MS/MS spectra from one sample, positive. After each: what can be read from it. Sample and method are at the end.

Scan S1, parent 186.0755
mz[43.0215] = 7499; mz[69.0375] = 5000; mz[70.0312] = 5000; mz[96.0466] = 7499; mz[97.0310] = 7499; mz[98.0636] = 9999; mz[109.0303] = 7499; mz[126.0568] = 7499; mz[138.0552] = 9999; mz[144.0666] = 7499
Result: Ion formula C8H12NO4+; adduct and structure open. Some main peaks are unassigned, so the spectrum may be mixed. Retention 2.6 min.

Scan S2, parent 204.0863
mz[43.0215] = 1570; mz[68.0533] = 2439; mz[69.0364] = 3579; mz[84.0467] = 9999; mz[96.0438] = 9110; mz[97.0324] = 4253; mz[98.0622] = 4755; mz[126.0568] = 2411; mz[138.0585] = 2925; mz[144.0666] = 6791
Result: Ion formula C8H14NO5+; adduct and structure open. Another ion of the same compound would help confirm this. Some main peaks are unassigned, so the spectrum may be mixed. Retention 2.6 min.

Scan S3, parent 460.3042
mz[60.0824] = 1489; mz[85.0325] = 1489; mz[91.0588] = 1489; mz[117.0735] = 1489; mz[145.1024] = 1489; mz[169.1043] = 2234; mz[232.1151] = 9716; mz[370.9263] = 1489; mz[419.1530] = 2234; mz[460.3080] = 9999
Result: Low-mass fragments fit 145.1024 C11H13+, 60.0824 C3H10N+. Formula: undetermined. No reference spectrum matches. Retention 2.6 min.

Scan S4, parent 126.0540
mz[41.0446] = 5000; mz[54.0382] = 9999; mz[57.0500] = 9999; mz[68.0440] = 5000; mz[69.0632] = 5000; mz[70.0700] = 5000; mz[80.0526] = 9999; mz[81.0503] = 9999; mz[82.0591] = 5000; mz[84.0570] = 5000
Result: Tentative composition C6H8NO2+. Another ion of the same compound would help confirm this. Some main peaks are unassigned, so the spectrum may be mixed. Retention 2.6 min.

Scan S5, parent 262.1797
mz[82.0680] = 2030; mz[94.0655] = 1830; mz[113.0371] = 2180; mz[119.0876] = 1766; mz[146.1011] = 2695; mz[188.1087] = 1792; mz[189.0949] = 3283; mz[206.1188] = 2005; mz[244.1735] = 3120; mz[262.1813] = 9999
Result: Tentative composition C16H24NO2+. Retention 2.6 min.

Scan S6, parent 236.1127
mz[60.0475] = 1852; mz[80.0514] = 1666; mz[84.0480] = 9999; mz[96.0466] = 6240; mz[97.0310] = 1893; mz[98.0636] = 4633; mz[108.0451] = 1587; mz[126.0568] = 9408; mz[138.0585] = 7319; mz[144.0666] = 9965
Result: Tentative composition C9H18NO6+. Another ion of the same compound would help confirm this. (p = 0.82). Retention 2.6 min.
Peak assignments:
- 80.0514 = C5H6N+ (loss of C4H12O6)
- 96.0466 = C5H6NO+ (loss of C4H12O5)
- 108.0451 = C6H6NO+ (loss of C3H12O5)
- 126.0568 = C6H8NO2+ (loss of C3H10O4)
- 144.0666 = C6H10NO3+ (loss of C3H8O3)

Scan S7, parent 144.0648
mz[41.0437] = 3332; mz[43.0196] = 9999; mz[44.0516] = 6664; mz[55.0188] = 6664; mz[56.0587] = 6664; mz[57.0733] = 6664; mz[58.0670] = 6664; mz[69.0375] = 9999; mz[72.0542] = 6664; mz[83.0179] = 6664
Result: Tentative composition C6H10NO3+. Some main peaks are unassigned, so the spectrum may be mixed. Retention 2.6 min.

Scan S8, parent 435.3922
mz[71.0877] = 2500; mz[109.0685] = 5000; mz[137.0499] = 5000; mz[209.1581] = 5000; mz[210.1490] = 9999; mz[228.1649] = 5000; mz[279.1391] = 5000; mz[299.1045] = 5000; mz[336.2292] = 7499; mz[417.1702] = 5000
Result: Low-mass fragments fit 71.0877 C5H11+. Formula: undetermined. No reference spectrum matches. Retention 2.6 min.

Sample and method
Species: Haliotis discus hannai
Acquired on: ABI Sciex 5600 TripleTOF
Method: positive ion mode, HILIC
Treatment: 31 °C acute heat for 3 hours
Acclimation: 30 °C for 62 days
Material: hepatopancreas
Sample metadata: chromatography: HILIC; Acquity UPLC BEH Amide (100 x 2.1mm, 1.7µm); heat exposure: group H exposure to 31°C for 3hours
Project: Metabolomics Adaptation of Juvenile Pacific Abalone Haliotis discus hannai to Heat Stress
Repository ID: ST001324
